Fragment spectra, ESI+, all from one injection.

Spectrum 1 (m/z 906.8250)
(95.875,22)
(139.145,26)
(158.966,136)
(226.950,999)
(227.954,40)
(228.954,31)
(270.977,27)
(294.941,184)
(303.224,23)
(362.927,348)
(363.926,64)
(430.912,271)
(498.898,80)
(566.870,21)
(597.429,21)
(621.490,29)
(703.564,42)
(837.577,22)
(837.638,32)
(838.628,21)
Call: Likely salt cluster ion: C13H13O26Na14+. Confidence 0.90. Observed at 650 s.

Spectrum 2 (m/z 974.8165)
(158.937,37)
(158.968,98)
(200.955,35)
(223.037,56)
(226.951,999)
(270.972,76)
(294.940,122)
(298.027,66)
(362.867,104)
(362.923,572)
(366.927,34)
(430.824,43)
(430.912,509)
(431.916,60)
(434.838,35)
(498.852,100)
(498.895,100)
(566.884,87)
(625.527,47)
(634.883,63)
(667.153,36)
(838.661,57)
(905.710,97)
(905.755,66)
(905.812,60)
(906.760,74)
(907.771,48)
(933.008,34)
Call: Best ion formula, uncertain: C63H108NO6+. This scan alone may not settle the call. Much of the strong signal is not assigned to this ion. Observed at 650 s.

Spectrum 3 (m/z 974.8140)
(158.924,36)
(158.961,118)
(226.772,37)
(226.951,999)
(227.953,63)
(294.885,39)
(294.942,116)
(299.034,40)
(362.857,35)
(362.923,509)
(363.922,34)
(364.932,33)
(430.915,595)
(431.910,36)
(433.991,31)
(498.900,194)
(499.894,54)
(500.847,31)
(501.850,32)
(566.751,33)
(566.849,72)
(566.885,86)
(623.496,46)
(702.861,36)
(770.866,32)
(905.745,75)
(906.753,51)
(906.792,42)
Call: Likely salt cluster ion: C14H14O28Na15+. Confidence 0.65. Observed at 675 s.

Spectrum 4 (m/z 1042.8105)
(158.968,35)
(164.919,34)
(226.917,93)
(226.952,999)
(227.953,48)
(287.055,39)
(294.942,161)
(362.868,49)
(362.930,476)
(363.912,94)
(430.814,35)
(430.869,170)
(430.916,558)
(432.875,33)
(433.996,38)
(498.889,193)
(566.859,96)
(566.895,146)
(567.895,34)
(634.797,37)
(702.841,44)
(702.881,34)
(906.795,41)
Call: Likely salt cluster ion: C15H11O26F6Na14+. Confidence 0.94. Observed at 679 s.

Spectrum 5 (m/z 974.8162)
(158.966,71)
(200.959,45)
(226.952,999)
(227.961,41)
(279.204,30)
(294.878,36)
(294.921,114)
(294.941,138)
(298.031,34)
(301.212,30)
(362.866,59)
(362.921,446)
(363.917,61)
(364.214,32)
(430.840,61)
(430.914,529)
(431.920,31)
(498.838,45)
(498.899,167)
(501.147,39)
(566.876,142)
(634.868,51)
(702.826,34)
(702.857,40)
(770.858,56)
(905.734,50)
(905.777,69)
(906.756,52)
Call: Best ion formula, uncertain: C63H108NO6+. This scan alone may not settle the call. Much of the strong signal is not assigned to this ion. Observed at 683 s.

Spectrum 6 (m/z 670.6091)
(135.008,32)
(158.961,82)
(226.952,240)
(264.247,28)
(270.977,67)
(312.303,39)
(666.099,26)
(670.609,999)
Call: Ion formula C42H81NNaO3+; adduct and structure open. Another ion of the same compound would help confirm this. Observed at 686 s.

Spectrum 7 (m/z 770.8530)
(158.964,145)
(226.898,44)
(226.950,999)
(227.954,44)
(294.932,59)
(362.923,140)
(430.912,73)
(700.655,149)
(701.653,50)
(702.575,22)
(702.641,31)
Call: Likely salt cluster ion: C11H7O18F6Na10+. This scan alone may not settle the call. Confidence 0.86. Observed at 703 s.

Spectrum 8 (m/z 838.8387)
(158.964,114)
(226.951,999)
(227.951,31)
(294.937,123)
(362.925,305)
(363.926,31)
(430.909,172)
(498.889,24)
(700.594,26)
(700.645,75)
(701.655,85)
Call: Likely salt cluster ion: C12H8O20F6Na11+. Confidence 0.89. Observed at 703 s.

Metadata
Source given for the study: animalia
MS platform: maXis
Preparation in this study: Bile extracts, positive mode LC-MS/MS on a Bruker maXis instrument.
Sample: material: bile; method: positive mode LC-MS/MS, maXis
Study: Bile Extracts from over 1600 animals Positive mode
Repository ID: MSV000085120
